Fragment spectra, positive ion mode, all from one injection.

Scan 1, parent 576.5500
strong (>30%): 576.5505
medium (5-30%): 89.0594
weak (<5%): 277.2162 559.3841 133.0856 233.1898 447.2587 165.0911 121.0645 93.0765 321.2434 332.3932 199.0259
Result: Low-mass fragments fit 165.0911 C10H13O2+, 121.0645 C8H9O+, 89.0594 C4H9O2+. Eluted at 11.9 min. Energy setting: 35.

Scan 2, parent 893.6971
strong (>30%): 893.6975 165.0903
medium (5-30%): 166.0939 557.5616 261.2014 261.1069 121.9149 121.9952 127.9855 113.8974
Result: Ion formula probably C55H98KO6+. Another ion of the same compound would help confirm this. Eluted at 12.0 min. Energy setting: 35.

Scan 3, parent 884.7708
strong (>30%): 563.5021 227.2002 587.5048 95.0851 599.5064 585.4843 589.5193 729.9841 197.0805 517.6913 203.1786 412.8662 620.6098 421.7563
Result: Low-mass fragments fit 95.0851 C7H11+. Eluted at 12.0 min. Energy setting: 35.

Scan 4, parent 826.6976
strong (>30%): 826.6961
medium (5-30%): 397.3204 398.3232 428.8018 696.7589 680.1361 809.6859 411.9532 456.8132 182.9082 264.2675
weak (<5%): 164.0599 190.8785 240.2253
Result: Ion formula probably C51H94NaO6+. The selected precursor is its M+1 isotope peak. Eluted at 12.1 min. Energy setting: 35.

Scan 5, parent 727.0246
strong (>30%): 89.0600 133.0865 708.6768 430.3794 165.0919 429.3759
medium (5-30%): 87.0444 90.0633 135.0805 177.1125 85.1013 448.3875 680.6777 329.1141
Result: Low-mass fragments fit 135.0805 C9H11O+, 89.0600 C4H9O2+, 87.0444 C4H7O2+, 85.1013 C6H13+. The spectrum may be mixed. Eluted at 12.1 min. Energy setting: 35.

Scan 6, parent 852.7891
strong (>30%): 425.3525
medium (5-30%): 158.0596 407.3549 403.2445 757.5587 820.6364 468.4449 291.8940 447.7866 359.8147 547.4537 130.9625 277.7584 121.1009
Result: The ion is C53H104NO6+. The selected precursor is its M+2 isotope peak. Eluted at 12.3 min. Energy setting: 35.

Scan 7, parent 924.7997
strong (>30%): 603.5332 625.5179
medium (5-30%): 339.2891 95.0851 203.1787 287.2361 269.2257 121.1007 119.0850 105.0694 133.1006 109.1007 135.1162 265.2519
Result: Ion formula probably C57H107NNaO6+. Another ion of the same compound would help confirm this. Confidence 0.78. Eluted at 12.3 min. Energy setting: 35.

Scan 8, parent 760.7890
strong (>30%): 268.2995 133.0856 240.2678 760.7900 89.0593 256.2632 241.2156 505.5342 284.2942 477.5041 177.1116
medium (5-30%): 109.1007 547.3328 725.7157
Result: Likely the lipid Cer 51:0;O2 (C51H103NO3, [M+H-H2O]+). Confidence 0.74. The spectrum may be mixed. Eluted at 12.5 min. Energy setting: 35.

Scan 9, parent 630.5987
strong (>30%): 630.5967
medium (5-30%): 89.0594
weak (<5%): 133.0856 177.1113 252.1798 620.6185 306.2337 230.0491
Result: Low-mass fragments fit 89.0594 C4H9O2+. Eluted at 12.7 min. Energy setting: 35.

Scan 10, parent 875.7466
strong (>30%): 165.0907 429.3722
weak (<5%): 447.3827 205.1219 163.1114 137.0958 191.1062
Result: Ion formula probably C56H100NaO5+. Another ion of the same compound would help confirm this. Confidence 0.59. Eluted at 12.8 min. Energy setting: 35.

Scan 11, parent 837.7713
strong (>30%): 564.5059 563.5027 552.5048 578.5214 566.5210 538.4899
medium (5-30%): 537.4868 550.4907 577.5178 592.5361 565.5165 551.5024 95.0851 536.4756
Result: The ion is C52H102NO6+. The selected precursor is its M+1 isotope peak. Eluted at 12.8 min. Energy setting: 35.

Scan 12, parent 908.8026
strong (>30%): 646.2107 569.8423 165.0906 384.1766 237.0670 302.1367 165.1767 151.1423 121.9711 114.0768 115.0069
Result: Ion formula probably C59H106NO5+. A better scan would help confirm this. Eluted at 12.8 min. Energy setting: 35.

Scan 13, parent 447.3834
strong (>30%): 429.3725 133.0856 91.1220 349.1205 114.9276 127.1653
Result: Precursor loses H2O to 429.3725. Ion formula probably C29H51O3+. Eluted at 12.8 min. Energy setting: 35.

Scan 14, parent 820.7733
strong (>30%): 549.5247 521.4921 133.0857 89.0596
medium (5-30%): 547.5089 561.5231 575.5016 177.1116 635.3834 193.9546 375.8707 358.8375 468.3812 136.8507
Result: Ion formula probably C52H102NO5+. Confidence 0.74. The spectrum may be mixed. Eluted at 12.8 min. Energy setting: 35.

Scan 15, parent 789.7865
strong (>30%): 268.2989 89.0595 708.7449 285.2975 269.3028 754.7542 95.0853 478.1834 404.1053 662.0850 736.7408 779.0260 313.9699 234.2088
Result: Ion formula probably C52H102NO3+. The selected precursor is its M+1 isotope peak. Eluted at 12.9 min. Energy setting: 35.

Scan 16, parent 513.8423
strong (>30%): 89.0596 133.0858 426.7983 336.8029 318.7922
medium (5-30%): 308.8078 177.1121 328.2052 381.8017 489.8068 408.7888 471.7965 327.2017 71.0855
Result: Low-mass fragments fit 89.0596 C4H9O2+, 71.0855 C5H11+. The spectrum may be mixed. Eluted at 13.1 min. Energy setting: 35.

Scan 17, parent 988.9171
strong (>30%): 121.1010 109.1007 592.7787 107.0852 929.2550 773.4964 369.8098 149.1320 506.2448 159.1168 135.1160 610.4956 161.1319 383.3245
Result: Low-mass fragments fit 159.1168 C12H15+, 149.1320 C11H17+, 121.1010 C9H13+, 109.1007 C8H13+, 107.0852 C8H11+. Eluted at 13.1 min. Energy setting: 35.

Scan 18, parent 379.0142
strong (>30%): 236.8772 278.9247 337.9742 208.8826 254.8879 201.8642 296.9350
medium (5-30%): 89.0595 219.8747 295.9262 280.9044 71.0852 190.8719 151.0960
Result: Reads as inorganic or metal-containing ion. Confidence 0.80. Eluted at 13.2 min. Energy setting: 35.

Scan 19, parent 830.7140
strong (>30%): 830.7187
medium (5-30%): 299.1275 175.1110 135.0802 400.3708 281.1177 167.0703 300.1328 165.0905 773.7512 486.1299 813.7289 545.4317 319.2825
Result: Low-mass fragments fit 167.0703 C9H11O3+, 135.0802 C9H11O+. Eluted at 13.5 min. Energy setting: 35.

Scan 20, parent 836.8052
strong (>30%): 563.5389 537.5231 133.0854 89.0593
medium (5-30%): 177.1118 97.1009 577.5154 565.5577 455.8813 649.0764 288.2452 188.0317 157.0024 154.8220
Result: Low-mass fragments fit 97.1009 C7H13+, 89.0593 C4H9O2+. The spectrum may be mixed. Eluted at 13.7 min. Energy setting: 35.

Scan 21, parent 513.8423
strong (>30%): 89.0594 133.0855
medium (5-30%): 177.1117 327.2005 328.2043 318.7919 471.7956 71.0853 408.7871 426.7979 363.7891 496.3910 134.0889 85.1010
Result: Low-mass fragments fit 89.0594 C4H9O2+, 85.1010 C6H13+, 71.0853 C5H11+. The spectrum may be mixed. Eluted at 13.7 min. Energy setting: 35.

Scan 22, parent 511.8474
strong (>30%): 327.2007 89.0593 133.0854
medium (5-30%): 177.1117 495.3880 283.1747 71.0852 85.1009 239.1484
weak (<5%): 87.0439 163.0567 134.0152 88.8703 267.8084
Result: Low-mass fragments fit 89.0593 C4H9O2+, 85.1009 C6H13+, 71.0852 C5H11+. Eluted at 13.7 min. Energy setting: 35.

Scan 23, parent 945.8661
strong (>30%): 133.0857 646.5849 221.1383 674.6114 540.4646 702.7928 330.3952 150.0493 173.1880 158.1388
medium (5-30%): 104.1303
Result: Ion formula probably C60H114NO6+. Eluted at 13.7 min. Energy setting: 35.

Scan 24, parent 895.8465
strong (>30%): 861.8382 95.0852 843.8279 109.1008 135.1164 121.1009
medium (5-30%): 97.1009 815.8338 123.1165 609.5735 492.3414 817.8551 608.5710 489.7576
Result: Ion formula probably C56H112NO6+. The selected precursor is its M+1 isotope peak. Eluted at 13.7 min. Energy setting: 35.

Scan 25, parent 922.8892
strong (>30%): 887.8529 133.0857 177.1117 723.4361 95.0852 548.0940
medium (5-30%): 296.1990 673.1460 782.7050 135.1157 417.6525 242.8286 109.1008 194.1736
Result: Precursor loses H2O + NH3 to 887.8529. Low-mass fragments fit 109.1008 C8H13+, 95.0852 C7H11+. Eluted at 13.8 min. Energy setting: 35.

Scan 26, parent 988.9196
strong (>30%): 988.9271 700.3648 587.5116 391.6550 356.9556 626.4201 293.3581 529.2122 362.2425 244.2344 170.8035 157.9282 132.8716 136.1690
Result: Ion formula probably C63H120NO6+. The selected precursor is its M+2 isotope peak. Eluted at 13.9 min. Energy setting: 35.

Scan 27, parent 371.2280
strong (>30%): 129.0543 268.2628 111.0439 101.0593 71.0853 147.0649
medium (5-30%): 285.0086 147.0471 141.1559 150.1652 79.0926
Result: Ion formula probably C17H31N4O5+. The call may need more than this one scan. Confidence 0.51. Eluted at 14.1 min. Energy setting: 35.

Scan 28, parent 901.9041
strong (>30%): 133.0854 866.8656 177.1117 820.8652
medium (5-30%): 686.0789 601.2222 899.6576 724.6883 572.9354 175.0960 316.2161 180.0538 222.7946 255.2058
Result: Precursor loses H2O + NH3 to 866.8656. The spectrum may be mixed. Eluted at 14.2 min. Energy setting: 35.

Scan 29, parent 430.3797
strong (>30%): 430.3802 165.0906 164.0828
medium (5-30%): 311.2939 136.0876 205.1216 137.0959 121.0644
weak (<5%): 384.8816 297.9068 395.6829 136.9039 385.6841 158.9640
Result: Low-mass fragments fit 137.0959 C9H13O+, 121.0644 C8H9O+. Formula candidates: C25H53NO2P+ 0.17. Eluted at 14.4 min. Energy setting: 35.

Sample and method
Organism or sample type: Homo sapiens
Instrument: Obitrap ID-X Tribrid
Sample: material: tibial bone; decomposition stage: Skeletonised; clinical group: deceased body donor; time: 219 days post-mortem; method: reversed-phase C18, positive ESI, lipidomics
Data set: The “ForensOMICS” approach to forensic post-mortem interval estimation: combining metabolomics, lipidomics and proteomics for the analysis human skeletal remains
